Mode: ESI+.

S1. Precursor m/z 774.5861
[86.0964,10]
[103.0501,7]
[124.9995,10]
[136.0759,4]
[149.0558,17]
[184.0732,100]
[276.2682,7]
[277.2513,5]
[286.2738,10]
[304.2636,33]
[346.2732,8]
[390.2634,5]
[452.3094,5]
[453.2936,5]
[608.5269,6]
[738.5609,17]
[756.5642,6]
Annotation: By mass alone: 103.0501 C3H7N2O2+, 86.0964 C5H12N+. Elutes at 9.6 min.

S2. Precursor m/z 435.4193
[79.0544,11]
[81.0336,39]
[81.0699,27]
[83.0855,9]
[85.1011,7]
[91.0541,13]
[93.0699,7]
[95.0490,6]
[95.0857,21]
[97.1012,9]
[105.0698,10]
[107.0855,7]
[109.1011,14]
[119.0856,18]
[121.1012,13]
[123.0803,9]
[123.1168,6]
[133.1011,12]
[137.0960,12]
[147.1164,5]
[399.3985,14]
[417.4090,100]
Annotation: Ion formula probably C29H55O2+. Elutes at 9.6 min.
Annotated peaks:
m/z 417.4090 C29H53O+ (H2O lost)
m/z 399.3985 C29H51+ (2 H2O lost)
m/z 147.1164 C11H15+
m/z 137.0960 C9H13O+
m/z 133.1011 C10H13+
m/z 123.1168 C9H15+
m/z 123.0803 C8H11O+
m/z 121.1012 C9H13+
m/z 119.0856 C9H11+
m/z 109.1011 C8H13+
m/z 107.0855 C8H11+
m/z 105.0698 C8H9+
m/z 97.1012 C7H13+
m/z 95.0857 C7H11+
m/z 95.0490 C6H7O+
m/z 93.0699 C7H9+
m/z 91.0541 C7H7+
m/z 85.1011 C6H13+
m/z 83.0855 C6H11+
m/z 81.0699 C6H9+
m/z 81.0336 C5H5O+
m/z 79.0544 C6H7+

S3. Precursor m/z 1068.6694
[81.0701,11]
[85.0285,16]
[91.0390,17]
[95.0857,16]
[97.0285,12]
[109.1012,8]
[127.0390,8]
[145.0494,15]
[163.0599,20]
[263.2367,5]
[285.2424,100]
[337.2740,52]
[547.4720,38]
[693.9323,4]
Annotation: By mass alone: 163.0599 C6H11O5+, 145.0494 C6H9O4+, 127.0390 C6H7O3+, 109.1012 C8H13+, 97.0285 C5H5O2+, 95.0857 C7H11+, 91.0390 C3H7O3+, 85.0285 C4H5O2+, 81.0701 C6H9+. Elutes at 8.7 min.

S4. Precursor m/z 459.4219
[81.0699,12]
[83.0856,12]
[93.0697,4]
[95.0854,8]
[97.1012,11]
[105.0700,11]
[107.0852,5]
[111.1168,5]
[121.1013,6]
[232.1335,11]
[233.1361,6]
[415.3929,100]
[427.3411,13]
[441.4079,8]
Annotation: Ion formula probably C31H55O2+. Elutes at 9.3 min.
Annotated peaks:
m/z 441.4079 C31H53O+ (H2O lost)
m/z 415.3929 C29H51O+ (C2H4O lost)
m/z 121.1013 C9H13+
m/z 111.1168 C8H15+
m/z 107.0852 C8H11+
m/z 105.0700 C8H9+
m/z 97.1012 C7H13+
m/z 95.0854 C7H11+
m/z 93.0697 C7H9+
m/z 83.0856 C6H11+
m/z 81.0699 C6H9+
Structure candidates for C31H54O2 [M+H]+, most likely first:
CC(C)CCCC(C)C1CCC2(C(C)O)C3=CCC4C(C)(C)C(O)CCC4(C)C3CCC12C, p=4%
CCC(CCC(C)C1CCC2C3CCC4CC(OC(C)=O)CCC4(C)C3CCC12C)C(C)C, p=3%
other, p=93%

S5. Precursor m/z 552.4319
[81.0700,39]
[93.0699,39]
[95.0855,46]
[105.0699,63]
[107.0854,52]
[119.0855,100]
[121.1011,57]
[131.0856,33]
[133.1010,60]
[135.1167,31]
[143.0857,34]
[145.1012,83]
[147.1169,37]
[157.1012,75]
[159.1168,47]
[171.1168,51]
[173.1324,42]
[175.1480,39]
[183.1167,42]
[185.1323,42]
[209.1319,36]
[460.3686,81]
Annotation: By mass alone: 173.1324 C13H17+, 171.1168 C13H15+, 159.1168 C12H15+, 157.1012 C12H13+, 147.1169 C11H15+, 145.1012 C11H13+, 143.0857 C11H11+, 135.1167 C10H15+, 133.1010 C10H13+, 131.0856 C10H11+, 121.1011 C9H13+, 119.0855 C9H11+, 107.0854 C8H11+, 105.0699 C8H9+, 95.0855 C7H11+, 93.0699 C7H9+, 81.0700 C6H9+. Elutes at 11.2 min.

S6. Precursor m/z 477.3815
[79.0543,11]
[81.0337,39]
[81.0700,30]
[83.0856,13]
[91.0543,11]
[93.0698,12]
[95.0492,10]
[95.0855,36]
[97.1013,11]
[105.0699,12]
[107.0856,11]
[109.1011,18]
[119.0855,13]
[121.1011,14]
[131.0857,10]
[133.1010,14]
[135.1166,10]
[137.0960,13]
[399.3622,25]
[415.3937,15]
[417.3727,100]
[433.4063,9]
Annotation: By mass alone: 137.0960 C9H13O+, 135.1166 C10H15+, 133.1010 C10H13+, 131.0857 C10H11+, 121.1011 C9H13+, 119.0855 C9H11+, 109.1011 C8H13+, 107.0856 C8H11+, 105.0699 C8H9+, 97.1013 C7H13+, 95.0855 C7H11+, 95.0492 C6H7O+, 93.0698 C7H9+, 91.0543 C7H7+, 83.0856 C6H11+, 81.0700 C6H9+, 81.0337 C5H5O+, 79.0543 C6H7+. Elutes at 8.9 min.

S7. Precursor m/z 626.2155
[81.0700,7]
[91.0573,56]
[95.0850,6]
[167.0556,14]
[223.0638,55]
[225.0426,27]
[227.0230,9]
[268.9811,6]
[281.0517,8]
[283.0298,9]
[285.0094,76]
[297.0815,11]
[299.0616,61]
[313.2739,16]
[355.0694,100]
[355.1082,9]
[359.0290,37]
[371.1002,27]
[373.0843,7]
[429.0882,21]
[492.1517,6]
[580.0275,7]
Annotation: Reads as siloxane background ion. Elutes at 10.6 min.

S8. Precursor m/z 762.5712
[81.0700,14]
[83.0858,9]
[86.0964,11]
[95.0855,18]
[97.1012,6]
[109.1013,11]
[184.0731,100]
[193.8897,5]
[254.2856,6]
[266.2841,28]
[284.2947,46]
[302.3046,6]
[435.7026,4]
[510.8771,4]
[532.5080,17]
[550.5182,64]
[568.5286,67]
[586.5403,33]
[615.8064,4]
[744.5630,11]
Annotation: Precursor loses C6H8O6 to 586.5403. By mass alone: 109.1013 C8H13+, 97.1012 C7H13+, 95.0855 C7H11+, 86.0964 C5H12N+, 83.0858 C6H11+, 81.0700 C6H9+. Elutes at 9.0 min.

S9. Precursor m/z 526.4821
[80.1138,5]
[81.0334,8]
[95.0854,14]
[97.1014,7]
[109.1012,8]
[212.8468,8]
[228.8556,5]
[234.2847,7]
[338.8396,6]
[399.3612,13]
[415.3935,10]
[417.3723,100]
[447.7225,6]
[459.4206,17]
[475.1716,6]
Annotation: Ion formula probably C32H64NO4+. Another ion of the same compound would help confirm this. Some main peaks are unassigned, so the spectrum may be mixed. Elutes at 9.0 min.

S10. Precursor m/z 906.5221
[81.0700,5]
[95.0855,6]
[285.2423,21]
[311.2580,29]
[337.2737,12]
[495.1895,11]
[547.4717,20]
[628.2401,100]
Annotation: By mass alone: 95.0855 C7H11+, 81.0700 C6H9+. Elutes at 9.6 min.

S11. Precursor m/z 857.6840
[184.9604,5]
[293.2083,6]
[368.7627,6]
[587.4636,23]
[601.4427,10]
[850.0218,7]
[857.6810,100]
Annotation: Ion formula probably C51H94NaO8+. Elutes at 10.1 min.
Annotated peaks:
m/z 857.6810 C51H94NaO8+ (precursor)
m/z 601.4427 C35H62NaO6+
m/z 587.4636 C35H64NaO5+
m/z 293.2083 C16H30NaO3+

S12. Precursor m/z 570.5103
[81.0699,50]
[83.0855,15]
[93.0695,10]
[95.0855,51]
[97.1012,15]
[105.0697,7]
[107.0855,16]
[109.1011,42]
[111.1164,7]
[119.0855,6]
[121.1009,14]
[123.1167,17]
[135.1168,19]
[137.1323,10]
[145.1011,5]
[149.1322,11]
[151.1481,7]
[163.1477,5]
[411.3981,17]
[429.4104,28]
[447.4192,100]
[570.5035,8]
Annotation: By mass alone: 163.1477 C12H19+, 151.1481 C11H19+, 149.1322 C11H17+, 145.1011 C11H13+, 137.1323 C10H17+, 135.1168 C10H15+, 123.1167 C9H15+, 121.1009 C9H13+, 119.0855 C9H11+, 111.1164 C8H15+, 109.1011 C8H13+, 107.0855 C8H11+, 105.0697 C8H9+, 97.1012 C7H13+, 95.0855 C7H11+, 93.0695 C7H9+, 83.0855 C6H11+, 81.0699 C6H9+. Ranked ion formulas (unconfirmed): C34H68NO5+ 0.27. Elutes at 10.1 min.

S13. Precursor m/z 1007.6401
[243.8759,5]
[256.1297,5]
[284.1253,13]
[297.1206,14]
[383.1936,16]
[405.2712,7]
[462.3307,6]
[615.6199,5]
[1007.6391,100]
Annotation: Likely formula C53H88N6O11 ([M+Na]+, ion C53H88N6NaO11+). Class: Peptidomimetics. Another ion of the same compound would help confirm this. Elutes at 8.4 min.
Annotated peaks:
m/z 1007.6391 C53H88N6NaO11+ (precursor)
m/z 615.6199 C41H79N2O+
m/z 462.3307 C24H45N3NaO4+
m/z 297.1206 C15H18N2NaO3+
m/z 284.1253 C15H19NNaO3+
m/z 256.1297 C11H18N3O4+

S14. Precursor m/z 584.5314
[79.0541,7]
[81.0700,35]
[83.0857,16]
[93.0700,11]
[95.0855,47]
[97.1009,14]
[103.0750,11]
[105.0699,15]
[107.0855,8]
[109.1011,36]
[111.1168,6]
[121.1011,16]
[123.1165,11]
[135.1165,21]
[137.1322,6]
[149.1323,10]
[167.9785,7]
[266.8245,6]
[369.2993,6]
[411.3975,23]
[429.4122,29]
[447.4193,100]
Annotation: By mass alone: 149.1323 C11H17+, 137.1322 C10H17+, 135.1165 C10H15+, 123.1165 C9H15+, 121.1011 C9H13+, 111.1168 C8H15+, 109.1011 C8H13+, 107.0855 C8H11+, 105.0699 C8H9+, 103.0750 C5H11O2+, 97.1009 C7H13+, 95.0855 C7H11+, 93.0700 C7H9+, 83.0857 C6H11+, 81.0700 C6H9+, 79.0541 C6H7+. Elutes at 10.8 min.

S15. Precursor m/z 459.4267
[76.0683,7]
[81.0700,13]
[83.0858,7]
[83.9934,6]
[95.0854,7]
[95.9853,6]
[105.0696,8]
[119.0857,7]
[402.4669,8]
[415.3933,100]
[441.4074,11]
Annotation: By mass alone: 119.0857 C9H11+, 105.0696 C8H9+, 95.0854 C7H11+, 83.0858 C6H11+, 81.0700 C6H9+. Elutes at 9.3 min.

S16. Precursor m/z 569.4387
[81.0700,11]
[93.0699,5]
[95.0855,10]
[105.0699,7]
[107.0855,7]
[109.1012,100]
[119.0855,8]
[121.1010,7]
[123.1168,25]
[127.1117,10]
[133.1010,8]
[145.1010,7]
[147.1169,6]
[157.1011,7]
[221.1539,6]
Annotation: By mass alone: 157.1011 C12H13+, 147.1169 C11H15+, 145.1010 C11H13+, 133.1010 C10H13+, 127.1117 C8H15O+, 123.1168 C9H15+, 121.1010 C9H13+, 119.0855 C9H11+, 109.1012 C8H13+, 107.0855 C8H11+, 105.0699 C8H9+, 95.0855 C7H11+, 93.0699 C7H9+, 81.0700 C6H9+. Elutes at 10.5 min.

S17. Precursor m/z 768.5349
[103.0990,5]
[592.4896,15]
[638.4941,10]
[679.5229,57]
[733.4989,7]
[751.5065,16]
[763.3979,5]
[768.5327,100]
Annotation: Precursor loses NH3 to 751.5065, H2O + NH3 to 733.4989. Elutes at 8.6 min.

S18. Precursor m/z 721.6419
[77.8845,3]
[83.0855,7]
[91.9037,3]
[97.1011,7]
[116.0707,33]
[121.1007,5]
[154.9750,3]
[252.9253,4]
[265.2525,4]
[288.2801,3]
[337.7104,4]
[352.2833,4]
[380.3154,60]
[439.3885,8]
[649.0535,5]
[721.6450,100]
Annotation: By mass alone: 121.1007 C9H13+, 116.0707 C5H10NO2+, 97.1011 C7H13+, 83.0855 C6H11+. Elutes at 8.7 min.

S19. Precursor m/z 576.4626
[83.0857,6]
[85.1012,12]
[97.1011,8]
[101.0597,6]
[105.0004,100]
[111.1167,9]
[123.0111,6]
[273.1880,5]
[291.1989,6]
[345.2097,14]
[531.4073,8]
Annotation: Likely formula C32H62O5S ([M+NH4]+, ion C32H66NO5S+). Elutes at 10.4 min.
Annotated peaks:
m/z 531.4073 C30H59O5S+ (C2H7N lost)
m/z 291.1989 C15H31O3S+
m/z 273.1880 C15H29O2S+
m/z 123.0111 C3H7O3S+
m/z 111.1167 C8H15+
m/z 105.0004 C3H5O2S+
m/z 101.0597 C5H9O2+
m/z 97.1011 C7H13+
m/z 85.1012 C6H13+
m/z 83.0857 C6H11+
Structure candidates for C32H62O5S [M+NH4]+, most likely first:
CCCCCCCCCCCCCCOC(=O)CCS(=O)CCC(=O)OCCCCCCCCCCCC (in silico), p=19%
other, p=81%

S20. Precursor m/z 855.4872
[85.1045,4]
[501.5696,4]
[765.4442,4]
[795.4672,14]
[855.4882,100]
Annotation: Ion formula probably C46H72NaO13+. Elutes at 9.7 min.
Annotated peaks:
m/z 855.4882 C46H72NaO13+ (precursor)
m/z 765.4442 C41H65O13+ (C5H7Na lost)

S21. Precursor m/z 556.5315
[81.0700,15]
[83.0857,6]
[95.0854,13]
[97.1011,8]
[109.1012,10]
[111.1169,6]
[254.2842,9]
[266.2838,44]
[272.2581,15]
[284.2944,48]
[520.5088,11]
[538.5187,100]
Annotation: Likely the lipid Cer 34:0;O3 (C34H69NO4, [M+H]+). Elutes at 11.1 min.
Annotated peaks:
m/z 538.5187 C34H68NO3+ (H2O lost)
m/z 520.5088 C34H66NO2+ (2 H2O lost)
m/z 284.2944 C18H38NO+
m/z 272.2581 C16H34NO2+
m/z 266.2838 C18H36N+
m/z 254.2842 C17H36N+
m/z 111.1169 C8H15+
m/z 109.1012 C8H13+
m/z 97.1011 C7H13+
m/z 95.0854 C7H11+
m/z 83.0857 C6H11+
m/z 81.0700 C6H9+

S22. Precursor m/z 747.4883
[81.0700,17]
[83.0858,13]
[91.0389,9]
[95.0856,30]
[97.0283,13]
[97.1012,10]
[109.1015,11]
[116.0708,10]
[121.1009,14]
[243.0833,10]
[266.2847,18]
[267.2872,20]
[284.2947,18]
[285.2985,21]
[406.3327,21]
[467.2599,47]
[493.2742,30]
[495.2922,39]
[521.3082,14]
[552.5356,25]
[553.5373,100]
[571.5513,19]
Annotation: By mass alone: 121.1009 C9H13+, 116.0708 C5H10NO2+, 109.1015 C8H13+, 97.1012 C7H13+, 97.0283 C5H5O2+, 95.0856 C7H11+, 91.0389 C3H7O3+, 83.0858 C6H11+, 81.0700 C6H9+. Elutes at 10.0 min.

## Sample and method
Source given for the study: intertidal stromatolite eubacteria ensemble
Acquired on: Q Exactive
Preparation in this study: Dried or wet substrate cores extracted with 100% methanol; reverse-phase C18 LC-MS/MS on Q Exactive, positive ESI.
Extract: methanol (100%)
Material: stromatolite substrate core
Core depth: bottom
Time: day 2
Setting: Middle of pool
Method: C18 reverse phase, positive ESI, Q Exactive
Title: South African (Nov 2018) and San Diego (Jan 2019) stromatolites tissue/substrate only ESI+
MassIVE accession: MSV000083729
